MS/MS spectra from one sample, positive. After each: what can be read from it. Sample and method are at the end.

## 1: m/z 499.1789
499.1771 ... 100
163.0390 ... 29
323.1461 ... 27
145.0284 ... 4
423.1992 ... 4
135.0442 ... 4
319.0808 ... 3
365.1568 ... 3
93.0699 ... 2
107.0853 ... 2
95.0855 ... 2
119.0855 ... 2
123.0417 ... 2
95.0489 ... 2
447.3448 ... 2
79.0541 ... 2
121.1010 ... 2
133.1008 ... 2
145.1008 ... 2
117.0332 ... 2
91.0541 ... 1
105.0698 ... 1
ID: Neutral losses: C6H8O6 to 323.1461. Fragments with one fitting formula: 145.1008 C11H13+, 133.1008 C10H13+, 121.1010 C9H13+, 119.0855 C9H11+, 107.0853 C8H11+, 95.0855 C7H11+, 95.0489 C6H7O+, 93.0699 C7H9+, 91.0541 C7H7+, 79.0541 C6H7+. Candidate ion formulas, none certain: C21H32NaO12+ (score 0.21, explains 92%); C27H31O7S+ (score 0.11, explains 93%). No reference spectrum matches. Retention 618 s.

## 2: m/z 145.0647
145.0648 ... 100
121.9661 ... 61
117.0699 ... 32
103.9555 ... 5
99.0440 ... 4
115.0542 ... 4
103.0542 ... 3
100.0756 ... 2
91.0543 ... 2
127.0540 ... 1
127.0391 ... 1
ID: The ion is C10H9O+. Retention 619 s.

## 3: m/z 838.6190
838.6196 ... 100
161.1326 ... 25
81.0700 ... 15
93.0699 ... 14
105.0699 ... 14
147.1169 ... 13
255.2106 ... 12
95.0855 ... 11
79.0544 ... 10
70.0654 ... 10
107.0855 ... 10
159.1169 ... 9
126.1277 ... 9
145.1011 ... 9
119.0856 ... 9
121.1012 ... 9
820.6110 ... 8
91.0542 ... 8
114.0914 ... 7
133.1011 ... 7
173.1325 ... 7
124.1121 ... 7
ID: Neutral losses: H2O to 820.6110. Fragments with one fitting formula: 173.1325 C13H17+, 161.1326 C12H17+, 159.1169 C12H15+, 147.1169 C11H15+, 145.1011 C11H13+, 133.1011 C10H13+, 126.1277 C8H16N+, 124.1121 C8H14N+, 121.1012 C9H13+, 119.0856 C9H11+, 114.0914 C6H12NO+, 107.0855 C8H11+, 105.0699 C8H9+, 95.0855 C7H11+, 93.0699 C7H9+, 91.0542 C7H7+, 81.0700 C6H9+, 79.0544 C6H7+, 70.0654 C4H8N+. Often a marker: 91.0542 (benzyl or tropylium), 70.0654 (proline immonium); isomers are possible. No confident formula. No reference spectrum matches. Retention 620 s.

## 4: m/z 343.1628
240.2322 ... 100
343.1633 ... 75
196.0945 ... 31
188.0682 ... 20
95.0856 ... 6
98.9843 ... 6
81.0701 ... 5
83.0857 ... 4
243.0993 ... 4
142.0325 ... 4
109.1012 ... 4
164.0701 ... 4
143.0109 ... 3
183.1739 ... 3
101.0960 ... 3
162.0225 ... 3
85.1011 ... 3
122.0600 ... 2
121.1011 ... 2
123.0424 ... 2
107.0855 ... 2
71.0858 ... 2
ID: C17H24N2NaO4+; most likely C17H24N2O4 as [M+Na]+. No structure assigned. Retention 621 s.

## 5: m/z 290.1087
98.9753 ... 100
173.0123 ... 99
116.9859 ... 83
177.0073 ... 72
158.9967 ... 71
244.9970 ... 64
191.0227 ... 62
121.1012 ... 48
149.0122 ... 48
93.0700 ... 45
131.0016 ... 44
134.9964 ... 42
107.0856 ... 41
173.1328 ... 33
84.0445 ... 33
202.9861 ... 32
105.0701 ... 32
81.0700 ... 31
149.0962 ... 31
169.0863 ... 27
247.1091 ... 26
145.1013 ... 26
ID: Fragments with one fitting formula: 84.0445 C4H6NO+, 81.0700 C6H9+. Often a marker: 84.0445 (glutamate or glutamine fragment); isomers are possible. No confident formula. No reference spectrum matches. Retention 628 s.

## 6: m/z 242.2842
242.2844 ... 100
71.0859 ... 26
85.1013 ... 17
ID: The ion is C16H36N+. Likely class: Organonitrogen compounds. Retention 633 s.
Peak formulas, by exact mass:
  71.0859 = C5H11+
  85.1013 = C6H13+
  242.2844 = C16H36N+ (precursor)

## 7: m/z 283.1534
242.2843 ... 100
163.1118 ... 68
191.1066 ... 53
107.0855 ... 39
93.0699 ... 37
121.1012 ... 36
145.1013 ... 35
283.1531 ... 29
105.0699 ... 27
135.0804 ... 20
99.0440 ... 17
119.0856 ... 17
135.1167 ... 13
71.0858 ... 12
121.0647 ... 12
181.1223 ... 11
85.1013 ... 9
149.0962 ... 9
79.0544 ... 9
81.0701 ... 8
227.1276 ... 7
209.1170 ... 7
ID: C15H23O5+; most likely C15H22O5 as [M+H]+. No structure assigned. Retention 634 s.
Peak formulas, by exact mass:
  71.0858 = C5H11+
  79.0544 = C6H7+
  81.0701 = C6H9+
  85.1013 = C6H13+
  93.0699 = C7H9+
  99.0440 = C5H7O2+
  105.0699 = C8H9+
  107.0855 = C8H11+
  119.0856 = C9H11+
  121.0647 = C8H9O+
  121.1012 = C9H13+
  135.0804 = C9H11O+
  135.1167 = C10H15+
  145.1013 = C11H13+
  149.0962 = C10H13O+
  163.1118 = C11H15O+
  181.1223 = C11H17O2+
  191.1066 = C12H15O2+ (C3H8O3 lost)
  209.1170 = C12H17O3+ (C3H6O2 lost)
  227.1276 = C12H19O4+ (C3H4O lost)
  283.1531 = C15H23O5+ (precursor)

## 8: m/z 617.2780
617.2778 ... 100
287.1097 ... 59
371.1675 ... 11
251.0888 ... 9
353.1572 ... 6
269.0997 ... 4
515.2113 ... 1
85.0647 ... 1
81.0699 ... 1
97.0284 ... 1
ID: [M+Na]+ of C27H46O14; a weak lead is CC(C)CC(=O)OC1C(CO)OC(OC2(CO)OC(CO)C(O)C2O)C(OC(=O)CC(C)C)C1OC(=O)CC(C)C or something close to it. Likely class: Saccharolipids. Retention 637 s.
Peak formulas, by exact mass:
  251.0888 = C11H16NaO5+
  269.0997 = C11H18NaO6+
  287.1097 = C11H20NaO7+
  353.1572 = C16H26NaO7+
  371.1675 = C16H28NaO8+
  617.2778 = C27H46NaO14+ (precursor)

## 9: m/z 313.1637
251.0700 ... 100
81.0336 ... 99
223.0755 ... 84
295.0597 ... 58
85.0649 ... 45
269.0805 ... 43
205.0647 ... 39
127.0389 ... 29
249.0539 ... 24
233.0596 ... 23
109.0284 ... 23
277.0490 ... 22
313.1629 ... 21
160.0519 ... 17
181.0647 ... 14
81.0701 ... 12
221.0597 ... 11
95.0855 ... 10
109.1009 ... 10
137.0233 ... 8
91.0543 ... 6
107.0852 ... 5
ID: Best ion formula, uncertain: C16H25O6+. This spectrum alone may not be enough to confirm it. Much of the strong signal is not assigned to this ion. Retention 643 s.

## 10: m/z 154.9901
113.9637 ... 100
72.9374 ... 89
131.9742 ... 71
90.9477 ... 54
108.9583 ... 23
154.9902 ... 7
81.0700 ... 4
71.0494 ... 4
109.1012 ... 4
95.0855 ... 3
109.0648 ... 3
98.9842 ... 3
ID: Reads as inorganic or metal-containing ion. Retention 646 s.

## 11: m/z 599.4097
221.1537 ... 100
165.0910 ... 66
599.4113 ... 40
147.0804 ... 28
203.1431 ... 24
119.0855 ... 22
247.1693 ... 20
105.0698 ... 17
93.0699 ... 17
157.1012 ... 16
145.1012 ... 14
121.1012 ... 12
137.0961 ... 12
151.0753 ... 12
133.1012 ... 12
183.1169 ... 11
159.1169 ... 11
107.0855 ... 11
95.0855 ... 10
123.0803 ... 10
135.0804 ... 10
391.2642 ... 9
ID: Best ion formula, uncertain: C40H55O4+. Retention 646 s.
Peak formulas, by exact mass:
  93.0699 = C7H9+
  95.0855 = C7H11+
  105.0698 = C8H9+
  107.0855 = C8H11+
  119.0855 = C9H11+
  121.1012 = C9H13+
  123.0803 = C8H11O+
  133.1012 = C10H13+
  135.0804 = C9H11O+
  137.0961 = C9H13O+
  145.1012 = C11H13+
  147.0804 = C10H11O+
  151.0753 = C9H11O2+
  157.1012 = C12H13+
  159.1169 = C12H15+
  165.0910 = C10H13O2+
  183.1169 = C14H15+
  203.1431 = C14H19O+
  221.1537 = C14H21O2+
  247.1693 = C16H23O2+
  391.2642 = C27H35O2+
  599.4113 = C40H55O4+ (precursor)

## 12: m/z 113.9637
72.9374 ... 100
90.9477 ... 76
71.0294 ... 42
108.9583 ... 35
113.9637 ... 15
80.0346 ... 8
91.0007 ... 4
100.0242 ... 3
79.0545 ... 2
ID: Probably not a sample metabolite as such: iron adduct ion, FeC2H4NO+. Retention 647 s.

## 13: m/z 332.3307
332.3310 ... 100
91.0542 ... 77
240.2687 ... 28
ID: Benzyl-dimethyl-tetradecylammonium, CCCCCCCCCCCCCC[N+](C)(C)Cc1ccccc1 or a close isomer (C23H42N, [M]+). Likely class: Benzene and substituted derivatives. Retention 648 s.
Structure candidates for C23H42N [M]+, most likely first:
  Benzyl-dimethyl-tetradecylammonium, CCCCCCCCCCCCCC[N+](C)(C)Cc1ccccc1 97%
  something else 3%
Peak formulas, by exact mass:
  91.0542 = C7H7+
  240.2687 = C16H34N+ (C7H8 lost)
  332.3310 = C23H42N+ (precursor)

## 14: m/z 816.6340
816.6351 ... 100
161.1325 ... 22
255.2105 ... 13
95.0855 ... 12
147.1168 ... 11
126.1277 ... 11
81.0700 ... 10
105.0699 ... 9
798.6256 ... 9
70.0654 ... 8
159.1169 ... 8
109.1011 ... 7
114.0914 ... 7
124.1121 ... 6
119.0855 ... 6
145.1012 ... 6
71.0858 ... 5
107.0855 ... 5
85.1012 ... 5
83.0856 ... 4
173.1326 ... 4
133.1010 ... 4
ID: Best ion formula, uncertain: C49H86NO8+. Retention 648 s.
Peak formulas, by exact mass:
  70.0654 = C4H8N+
  71.0858 = C5H11+
  81.0700 = C6H9+
  83.0856 = C6H11+
  85.1012 = C6H13+
  95.0855 = C7H11+
  105.0699 = C8H9+
  107.0855 = C8H11+
  109.1011 = C8H13+
  114.0914 = C6H12NO+
  119.0855 = C9H11+
  124.1121 = C8H14N+
  126.1277 = C8H16N+
  133.1010 = C10H13+
  145.1012 = C11H13+
  147.1168 = C11H15+
  159.1169 = C12H15+
  161.1325 = C12H17+
  173.1326 = C13H17+
  255.2105 = C19H27+
  798.6256 = C49H84NO7+ (H2O lost)
  816.6351 = C49H86NO8+ (precursor)

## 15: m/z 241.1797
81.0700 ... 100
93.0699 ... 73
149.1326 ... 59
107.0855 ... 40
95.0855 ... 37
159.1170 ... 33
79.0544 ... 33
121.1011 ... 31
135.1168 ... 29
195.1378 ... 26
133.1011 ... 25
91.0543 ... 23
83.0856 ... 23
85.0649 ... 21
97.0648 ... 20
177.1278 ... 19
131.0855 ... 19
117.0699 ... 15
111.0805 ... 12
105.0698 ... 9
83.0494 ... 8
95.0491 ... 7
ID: Tentatively the lipid FA 12:2;O ethyl ester (C14H24O3, [M+H]+). Retention 651 s.
Peak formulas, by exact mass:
  79.0544 = C6H7+
  81.0700 = C6H9+
  83.0494 = C5H7O+
  83.0856 = C6H11+
  85.0649 = C5H9O+
  91.0543 = C7H7+
  93.0699 = C7H9+
  95.0491 = C6H7O+
  95.0855 = C7H11+
  97.0648 = C6H9O+
  105.0698 = C8H9+
  107.0855 = C8H11+
  111.0805 = C7H11O+
  117.0699 = C9H9+
  121.1011 = C9H13+
  131.0855 = C10H11+
  135.1168 = C10H15+
  149.1326 = C11H17+ (C3H8O3 lost)
  159.1170 = C12H15+ (C2H10O3 lost)
  177.1278 = C12H17O+ (C2H8O2 lost)
  195.1378 = C12H19O2+ (C2H6O lost)

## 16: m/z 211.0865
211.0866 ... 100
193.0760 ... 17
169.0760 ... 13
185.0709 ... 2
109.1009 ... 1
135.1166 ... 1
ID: [M+H]+ of C13H10N2O, probably 1-acetyl beta carboline, CC(=O)c1nccc2c1[nH]c1ccccc12. Retention 652 s.
Structure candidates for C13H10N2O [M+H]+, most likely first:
  1-acetyl beta carboline, CC(=O)c1nccc2c1[nH]c1ccccc12 74%
  1-(9H-pyrido[3,4-b]indol-4-yl)ethanone, CC(=O)c1cncc2[nH]c3ccccc3c12 5%
  something else 21%
Peak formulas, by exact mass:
  169.0760 = C11H9N2+ (C2H2O lost)
  185.0709 = C11H9N2O+ (C2H2 lost)
  193.0760 = C13H9N2+ (H2O lost)
  211.0866 = C13H11N2O+ (precursor)

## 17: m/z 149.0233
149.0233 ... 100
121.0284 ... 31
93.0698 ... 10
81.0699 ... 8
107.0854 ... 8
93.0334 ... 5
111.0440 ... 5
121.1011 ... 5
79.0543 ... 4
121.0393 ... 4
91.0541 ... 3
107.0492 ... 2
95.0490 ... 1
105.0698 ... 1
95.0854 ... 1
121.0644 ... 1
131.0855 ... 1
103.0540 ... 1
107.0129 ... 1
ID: The ion is C8H5O3+. Retention 654 s.

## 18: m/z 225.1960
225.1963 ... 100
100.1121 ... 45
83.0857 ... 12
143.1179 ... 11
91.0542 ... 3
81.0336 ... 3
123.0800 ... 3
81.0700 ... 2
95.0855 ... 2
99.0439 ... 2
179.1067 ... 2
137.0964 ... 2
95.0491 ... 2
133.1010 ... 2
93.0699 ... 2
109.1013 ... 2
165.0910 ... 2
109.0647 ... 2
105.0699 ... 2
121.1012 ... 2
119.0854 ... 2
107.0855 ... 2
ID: [M+H]+ of C13H24N2O, probably Dicyclohexylurea, O=C(NC1CCCCC1)NC1CCCCC1. Retention 657 s.
Structure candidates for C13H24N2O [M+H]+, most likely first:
  Dicyclohexylurea, O=C(NC1CCCCC1)NC1CCCCC1 70%
  something else 30%
Peak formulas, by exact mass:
  81.0336 = C5H5O+
  81.0700 = C6H9+
  83.0857 = C6H11+ from *C1CCCCC1
  91.0542 = C7H7+
  93.0699 = C7H9+
  95.0491 = C6H7O+
  95.0855 = C7H11+
  100.1121 = C6H14N+ from *NC1CCCCC1
  105.0699 = C8H9+
  107.0855 = C8H11+
  109.0647 = C7H9O+
  109.1013 = C8H13+
  119.0854 = C9H11+
  121.1012 = C9H13+
  123.0800 = C8H11O+
  133.1010 = C10H13+ (C3H12N2O lost)
  137.0964 = C9H13O+ (C4H12N2 lost)
  143.1179 = C7H15N2O+ from *NC(=O)NC1CCCCC1
  225.1963 = C13H25N2O+ (precursor)

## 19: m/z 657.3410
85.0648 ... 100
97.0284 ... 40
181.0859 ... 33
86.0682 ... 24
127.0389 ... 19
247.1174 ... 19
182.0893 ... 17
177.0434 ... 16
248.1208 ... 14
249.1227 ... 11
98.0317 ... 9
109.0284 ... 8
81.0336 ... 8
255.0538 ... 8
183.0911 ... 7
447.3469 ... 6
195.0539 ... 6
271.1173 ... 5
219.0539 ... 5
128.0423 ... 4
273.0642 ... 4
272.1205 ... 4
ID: Fragments with one fitting formula: 127.0389 C6H7O3+, 109.0284 C6H5O2+, 97.0284 C5H5O2+, 85.0648 C5H9O+, 81.0336 C5H5O+. No confident formula. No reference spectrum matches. Retention 658 s.

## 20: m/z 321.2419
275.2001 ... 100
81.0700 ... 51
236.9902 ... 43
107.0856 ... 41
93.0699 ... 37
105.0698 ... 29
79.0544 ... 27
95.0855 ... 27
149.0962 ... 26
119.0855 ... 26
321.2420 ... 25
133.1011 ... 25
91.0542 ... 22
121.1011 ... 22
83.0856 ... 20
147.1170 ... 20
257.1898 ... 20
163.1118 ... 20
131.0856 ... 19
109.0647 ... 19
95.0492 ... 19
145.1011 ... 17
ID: Tentatively the lipid FA 18:4;O ethyl ester (C20H32O3, [M+H]+). Retention 659 s.
Peak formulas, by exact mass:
  79.0544 = C6H7+
  81.0700 = C6H9+
  83.0856 = C6H11+
  91.0542 = C7H7+
  93.0699 = C7H9+
  95.0492 = C6H7O+
  95.0855 = C7H11+
  105.0698 = C8H9+
  107.0856 = C8H11+
  109.0647 = C7H9O+
  119.0855 = C9H11+
  121.1011 = C9H13+
  131.0856 = C10H11+
  133.1011 = C10H13+
  145.1011 = C11H13+
  147.1170 = C11H15+
  149.0962 = C10H13O+
  163.1118 = C11H15O+
  257.1898 = C18H25O+ (C2H8O2 lost)
  275.2001 = C18H27O2+ (C2H6O lost)
  321.2420 = C20H33O3+ (precursor)

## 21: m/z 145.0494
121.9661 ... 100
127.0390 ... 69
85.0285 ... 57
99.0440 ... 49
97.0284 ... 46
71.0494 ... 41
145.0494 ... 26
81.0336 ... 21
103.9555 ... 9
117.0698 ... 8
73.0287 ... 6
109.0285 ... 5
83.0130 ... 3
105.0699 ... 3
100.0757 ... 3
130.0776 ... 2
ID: The ion is C6H9O4+. Retention 660 s.
Peak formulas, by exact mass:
  71.0494 = C4H7O+ (C2H2O3 lost)
  73.0287 = C3H5O2+ (C3H4O2 lost)
  81.0336 = C5H5O+ (CH2O2 + H2O lost)
  85.0285 = C4H5O2+ (C2H4O2 lost)
  97.0284 = C5H5O2+ (CH4O2 lost)
  99.0440 = C5H7O2+ (CH2O2 lost)
  109.0285 = C6H5O2+ (2 H2O lost)
  127.0390 = C6H7O3+ (H2O lost)
  145.0494 = C6H9O4+ (precursor)

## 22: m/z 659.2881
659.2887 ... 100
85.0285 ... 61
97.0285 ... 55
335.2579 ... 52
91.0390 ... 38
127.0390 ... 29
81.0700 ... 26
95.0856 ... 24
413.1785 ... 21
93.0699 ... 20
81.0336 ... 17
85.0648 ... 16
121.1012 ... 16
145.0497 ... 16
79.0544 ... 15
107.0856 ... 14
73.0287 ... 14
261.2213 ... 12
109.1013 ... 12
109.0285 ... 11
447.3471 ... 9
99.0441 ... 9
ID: C29H48NaO15+; most likely C29H48O15 as [M+Na]+. No structure assigned. Retention 671 s.
Peak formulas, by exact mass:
  73.0287 = C3H5O2+
  79.0544 = C6H7+
  81.0336 = C5H5O+
  81.0700 = C6H9+
  85.0285 = C4H5O2+
  85.0648 = C5H9O+
  91.0390 = C3H7O3+
  93.0699 = C7H9+
  95.0856 = C7H11+
  97.0285 = C5H5O2+
  99.0441 = C5H7O2+
  107.0856 = C8H11+
  109.0285 = C6H5O2+
  109.1013 = C8H13+
  121.1012 = C9H13+
  127.0390 = C6H7O3+
  145.0497 = C6H9O4+
  261.2213 = C18H29O+
  335.2579 = C21H35O3+
  413.1785 = C18H30NaO9+
  659.2887 = C29H48NaO15+ (precursor)

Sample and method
Sample origin: Solanum lycopersicum
Acquired on: Q Exactive
Study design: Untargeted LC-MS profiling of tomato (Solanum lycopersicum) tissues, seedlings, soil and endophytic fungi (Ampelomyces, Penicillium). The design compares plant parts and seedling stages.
Time: 2 days post planting
Method: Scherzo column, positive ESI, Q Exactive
Extract: methanol-water (1:1)
Material: Seedling
Title: Tomato Endophyte Positive Mode
Tags: Tomato, Endophyte
MassIVE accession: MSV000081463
